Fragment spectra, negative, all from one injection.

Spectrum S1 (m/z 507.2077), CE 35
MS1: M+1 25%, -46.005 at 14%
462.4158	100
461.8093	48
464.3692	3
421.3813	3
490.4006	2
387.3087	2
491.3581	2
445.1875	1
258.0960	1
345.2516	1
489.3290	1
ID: Composition C22H35O13-; not identified further. A better scan would help confirm this. Some main peaks are unassigned, so the spectrum may be mixed. Retention 37.4 min.

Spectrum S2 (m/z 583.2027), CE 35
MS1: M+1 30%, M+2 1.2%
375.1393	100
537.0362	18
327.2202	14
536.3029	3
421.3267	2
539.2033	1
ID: Composition C27H35O14-; not identified further. A better scan would help confirm this. Some main peaks are unassigned, so the spectrum may be mixed. Retention 37.4 min.

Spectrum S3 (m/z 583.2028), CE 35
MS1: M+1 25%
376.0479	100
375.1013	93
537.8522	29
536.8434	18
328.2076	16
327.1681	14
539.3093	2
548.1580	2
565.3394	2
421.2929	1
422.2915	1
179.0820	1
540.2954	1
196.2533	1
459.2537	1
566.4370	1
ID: Composition C27H35O14-; not identified further. A better scan would help confirm this. Some main peaks are unassigned, so the spectrum may be mixed. Retention 37.4 min.

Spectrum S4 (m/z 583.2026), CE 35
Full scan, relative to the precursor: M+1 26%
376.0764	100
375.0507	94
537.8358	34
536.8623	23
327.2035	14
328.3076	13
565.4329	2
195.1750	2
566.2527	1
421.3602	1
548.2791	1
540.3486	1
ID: Composition C27H35O14-; not identified further. A better scan would help confirm this. Some main peaks are unassigned, so the spectrum may be mixed. Retention 37.5 min.

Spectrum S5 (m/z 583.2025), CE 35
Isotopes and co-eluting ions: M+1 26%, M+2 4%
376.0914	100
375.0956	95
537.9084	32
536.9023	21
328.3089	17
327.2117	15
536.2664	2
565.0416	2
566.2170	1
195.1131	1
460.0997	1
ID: Composition C27H35O14-; not identified further. A better scan would help confirm this. Some main peaks are unassigned, so the spectrum may be mixed. Retention 37.5 min.

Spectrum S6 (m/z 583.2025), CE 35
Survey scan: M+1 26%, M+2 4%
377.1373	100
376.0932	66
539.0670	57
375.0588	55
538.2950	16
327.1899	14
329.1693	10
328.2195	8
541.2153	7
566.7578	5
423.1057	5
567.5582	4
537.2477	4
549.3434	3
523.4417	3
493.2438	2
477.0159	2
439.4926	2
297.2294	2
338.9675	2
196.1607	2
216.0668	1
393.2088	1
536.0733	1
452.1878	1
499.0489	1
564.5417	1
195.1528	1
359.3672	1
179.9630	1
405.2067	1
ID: Composition C27H35O14-; not identified further. A better scan would help confirm this. Some main peaks are unassigned, so the spectrum may be mixed. Retention 37.5 min.

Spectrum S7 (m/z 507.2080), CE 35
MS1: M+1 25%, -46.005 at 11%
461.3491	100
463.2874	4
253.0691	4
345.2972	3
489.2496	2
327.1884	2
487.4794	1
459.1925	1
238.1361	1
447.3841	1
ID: Composition C22H35O13-; not identified further. A better scan would help confirm this. Some main peaks are unassigned, so the spectrum may be mixed. Retention 37.5 min.

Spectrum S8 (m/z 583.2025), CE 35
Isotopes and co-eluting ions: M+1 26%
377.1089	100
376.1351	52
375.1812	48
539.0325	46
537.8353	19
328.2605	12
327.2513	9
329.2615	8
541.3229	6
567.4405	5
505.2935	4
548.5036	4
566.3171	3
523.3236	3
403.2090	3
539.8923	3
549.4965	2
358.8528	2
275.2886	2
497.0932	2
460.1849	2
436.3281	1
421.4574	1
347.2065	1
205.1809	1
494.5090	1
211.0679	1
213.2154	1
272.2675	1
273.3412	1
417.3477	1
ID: Composition C27H35O14-; not identified further. A better scan would help confirm this. Retention 37.5 min.
Peak assignments: 377.1089 C15H21O11-; 375.1812 C21H27O6-

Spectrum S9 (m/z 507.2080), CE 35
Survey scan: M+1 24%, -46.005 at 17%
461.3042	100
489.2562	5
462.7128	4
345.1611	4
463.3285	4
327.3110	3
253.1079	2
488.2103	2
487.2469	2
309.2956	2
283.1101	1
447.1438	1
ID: Composition C22H35O13-; not identified further. A better scan would help confirm this. Some main peaks are unassigned, so the spectrum may be mixed. Retention 37.6 min.

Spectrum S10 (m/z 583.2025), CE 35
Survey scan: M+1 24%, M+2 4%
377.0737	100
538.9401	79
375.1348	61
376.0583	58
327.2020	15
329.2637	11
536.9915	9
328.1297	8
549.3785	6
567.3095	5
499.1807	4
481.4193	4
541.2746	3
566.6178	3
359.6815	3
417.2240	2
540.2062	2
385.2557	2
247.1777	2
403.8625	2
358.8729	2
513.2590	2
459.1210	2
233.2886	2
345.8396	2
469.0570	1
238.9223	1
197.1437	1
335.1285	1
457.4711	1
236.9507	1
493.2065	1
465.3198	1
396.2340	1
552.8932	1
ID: Best ion formula, uncertain: C27H35O14-. A better scan would help confirm this. Some main peaks are unassigned, so the spectrum may be mixed. Retention 37.6 min.

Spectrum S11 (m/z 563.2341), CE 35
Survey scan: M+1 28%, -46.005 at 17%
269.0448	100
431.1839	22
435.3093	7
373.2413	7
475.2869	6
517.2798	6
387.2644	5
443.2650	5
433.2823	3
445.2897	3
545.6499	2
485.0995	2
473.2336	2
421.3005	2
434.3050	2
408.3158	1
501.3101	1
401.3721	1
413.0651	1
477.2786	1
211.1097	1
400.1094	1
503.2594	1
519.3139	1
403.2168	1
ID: Best ion formula, uncertain: C25H39O14-. A better scan would help confirm this. Retention 37.6 min.
Peak assignments: 269.0448 C15H9O5-

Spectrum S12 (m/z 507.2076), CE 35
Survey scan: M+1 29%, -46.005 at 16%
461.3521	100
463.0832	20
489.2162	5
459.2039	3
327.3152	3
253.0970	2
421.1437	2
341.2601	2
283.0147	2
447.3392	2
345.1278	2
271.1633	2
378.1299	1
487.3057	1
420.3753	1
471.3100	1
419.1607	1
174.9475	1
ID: Composition C22H35O13-; not identified further. A better scan would help confirm this. Some main peaks are unassigned, so the spectrum may be mixed. Retention 37.6 min.

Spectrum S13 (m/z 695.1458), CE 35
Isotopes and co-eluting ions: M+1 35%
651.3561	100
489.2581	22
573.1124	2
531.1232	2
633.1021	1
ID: Best ion formula, uncertain: C30H31O19-. Some main peaks are unassigned, so the spectrum may be mixed. Retention 37.6 min.

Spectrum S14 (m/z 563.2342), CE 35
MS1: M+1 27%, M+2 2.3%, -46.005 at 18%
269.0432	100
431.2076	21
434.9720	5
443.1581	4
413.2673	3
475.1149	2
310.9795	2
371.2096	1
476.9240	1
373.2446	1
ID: Best ion formula, uncertain: C25H39O14-. A better scan would help confirm this. Retention 37.7 min.

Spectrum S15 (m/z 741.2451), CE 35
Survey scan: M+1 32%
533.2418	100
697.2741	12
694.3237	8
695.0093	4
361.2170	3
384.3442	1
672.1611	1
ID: Formula candidates: C34H45O16S- 0.12. Retention 37.7 min.

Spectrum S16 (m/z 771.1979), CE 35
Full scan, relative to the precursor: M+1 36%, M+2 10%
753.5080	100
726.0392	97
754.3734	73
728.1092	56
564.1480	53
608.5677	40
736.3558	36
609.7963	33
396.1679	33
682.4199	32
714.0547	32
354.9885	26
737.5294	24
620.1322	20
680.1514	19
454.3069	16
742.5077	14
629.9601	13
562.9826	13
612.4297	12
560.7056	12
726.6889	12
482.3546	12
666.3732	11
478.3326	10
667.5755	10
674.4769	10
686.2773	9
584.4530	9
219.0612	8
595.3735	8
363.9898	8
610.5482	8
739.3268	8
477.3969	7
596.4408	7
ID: Best ion formula, uncertain: C33H39O21-. Some main peaks are unassigned, so the spectrum may be mixed. Retention 37.7 min.

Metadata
Listed for the study as a whole: Petroselinum crispum, blank sample
Mass spectrometer: LTQ-FT (Thermo Fisher Scientific)
Run details: cultivar: Paramount; organism: Petroselinum crispum; treatment: cultivation shelf grown; tissue: root
Data set: LC-MS analysis of parsley
